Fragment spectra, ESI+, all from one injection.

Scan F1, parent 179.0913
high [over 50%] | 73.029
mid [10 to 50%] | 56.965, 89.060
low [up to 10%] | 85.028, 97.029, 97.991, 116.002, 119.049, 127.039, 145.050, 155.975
Best ion formula, uncertain: C7H15O5+. Estimated probability 0.63. RT = 141 s.
Possible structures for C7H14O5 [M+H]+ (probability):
2-[2-(2-hydroxyethoxy)ethoxy]ethyl formate, O=COCCOCCOCCO, p=0.40
something else, p=0.60
Peak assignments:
127.039 = C6H7O3+ (CH8O2 lost)
89.060 = C4H9O2+ (C3H6O3 lost)
85.028 = C4H5O2+ (C3H10O3 lost)
73.029 = C3H5O2+

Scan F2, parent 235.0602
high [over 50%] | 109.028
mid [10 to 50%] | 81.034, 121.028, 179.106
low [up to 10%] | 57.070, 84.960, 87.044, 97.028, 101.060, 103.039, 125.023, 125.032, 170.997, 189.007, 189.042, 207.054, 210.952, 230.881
Tentatively Cirsiumaldehyde, O=Cc1ccc(COCc2ccc(C=O)o2)o1 or a related isomer (C12H10O5, [M+H]+). Estimated probability 0.59. RT = 138 s.
Possible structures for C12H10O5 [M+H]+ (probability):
Cirsiumaldehyde, O=Cc1ccc(COCc2ccc(C=O)o2)o1, p=0.28
something else, p=0.72
Peak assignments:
125.023 = C6H5O3+
121.028 = C7H5O2+
109.028 = C6H5O2+
103.039 = C4H7O3+
97.028 = C5H5O2+
81.034 = C5H5O+

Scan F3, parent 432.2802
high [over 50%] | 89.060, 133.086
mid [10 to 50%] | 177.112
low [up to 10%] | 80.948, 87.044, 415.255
Likely Nonaethylene glycol, OCCOCCOCCOCCOCCOCCOCCOCCOCCO (C18H38O10, [M+NH4]+). Class: Organooxygen compounds. Estimated probability 0.88. RT = 136 s.
Possible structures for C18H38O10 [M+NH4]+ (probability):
Nonaethylene glycol, OCCOCCOCCOCCOCCOCCOCCOCCOCCO, p=0.88
something else, p=0.12
Peak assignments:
415.255 = C18H39O10+ (NH3 lost)
177.112 = C8H17O4+ (piece *CCOCCOCCOCCO)
89.060 = C4H9O2+ (piece *CCOCCO)
87.044 = C4H7O2+

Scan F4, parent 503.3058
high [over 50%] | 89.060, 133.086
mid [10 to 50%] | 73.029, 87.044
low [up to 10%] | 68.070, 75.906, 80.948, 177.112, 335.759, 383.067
[M+H]+ of C22H46O12; best candidate, uncertain: undecaethylene glycol, OCCOCCOCCOCCOCCOCCOCCOCCOCCOCCOCCO. Class: Organooxygen compounds. Estimated probability 0.58. RT = 132 s.
Possible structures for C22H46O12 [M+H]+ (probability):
undecaethylene glycol, OCCOCCOCCOCCOCCOCCOCCOCCOCCOCCOCCO, p=0.58
something else, p=0.42
Peak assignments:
177.112 = C8H17O4+
89.060 = C4H9O2+
87.044 = C4H7O2+
73.029 = C3H5O2+

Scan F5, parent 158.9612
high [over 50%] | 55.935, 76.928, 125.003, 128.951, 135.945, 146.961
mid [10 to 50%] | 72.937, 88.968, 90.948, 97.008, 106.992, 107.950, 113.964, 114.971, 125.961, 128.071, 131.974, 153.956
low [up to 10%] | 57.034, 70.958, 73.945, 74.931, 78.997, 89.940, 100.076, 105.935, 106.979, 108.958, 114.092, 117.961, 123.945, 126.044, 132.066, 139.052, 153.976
Reads as inorganic or metal-containing ion. Estimated probability 0.80. RT = 134 s

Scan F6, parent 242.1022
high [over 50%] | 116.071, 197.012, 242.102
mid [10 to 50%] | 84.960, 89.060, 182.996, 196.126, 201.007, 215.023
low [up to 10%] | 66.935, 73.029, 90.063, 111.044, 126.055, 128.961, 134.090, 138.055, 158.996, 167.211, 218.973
Likely formula C11H15NO5 ([M+H]+, ion C11H16NO5+). RT = 139 s

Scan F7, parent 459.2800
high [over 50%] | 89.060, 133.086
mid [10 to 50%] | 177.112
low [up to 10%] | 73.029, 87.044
[M+H]+ of C20H42O11; best candidate, uncertain: decaethylene glycol, OCCOCCOCCOCCOCCOCCOCCOCCOCCOCCO. Class: Organooxygen compounds. Estimated probability 0.67. RT = 135 s.
Possible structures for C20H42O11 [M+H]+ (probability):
decaethylene glycol, OCCOCCOCCOCCOCCOCCOCCOCCOCCOCCO, p=0.67
something else, p=0.33
Peak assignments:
177.112 = C8H17O4+
89.060 = C4H9O2+
87.044 = C4H7O2+
73.029 = C3H5O2+

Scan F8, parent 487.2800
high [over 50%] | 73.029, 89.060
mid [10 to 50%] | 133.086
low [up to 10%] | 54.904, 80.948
By mass alone: 89.060 C4H9O2+, 73.029 C3H5O2+. Commonly read as 89.060 (polyethylene glycol unit), though other structures fit. Formula candidates: C27H39N2O6+ (83% of fragment height); C25H44O7P+ (83% of fragment height); C23H45NaO7P+ (83% of fragment height). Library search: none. RT = 140 s

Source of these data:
Mass spectrometer: Q Exactive
Method: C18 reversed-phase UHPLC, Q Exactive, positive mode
Run type: blank
Data set: EMP 500 Metabolomics
Tags: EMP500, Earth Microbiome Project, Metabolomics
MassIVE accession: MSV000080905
